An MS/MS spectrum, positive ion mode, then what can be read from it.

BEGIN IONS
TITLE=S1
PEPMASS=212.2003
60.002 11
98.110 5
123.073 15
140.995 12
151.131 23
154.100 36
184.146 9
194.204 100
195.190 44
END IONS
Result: Tentative composition C13H26NO+. Much of the strong signal is not assigned to this ion. Observed at 4677 s.

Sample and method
Organism: Papio anubis
Mass spectrometer: LTQ Orbitrap Velos (Thermo Scientific)
Preparation in this study: Lipid extraction from fetal left ventricle tissue; nanoACQUITY UPLC HSS T3 reverse-phase column, positive ESI, LTQ Orbitrap Velos, m/z 200-2000.
Sample metadata: material: fetal cardiac tissue
Title: MetaboLights MTBLS426 - GNPS Sexual dimorphism in the fetal cardiac response to maternal nutrient restriction.
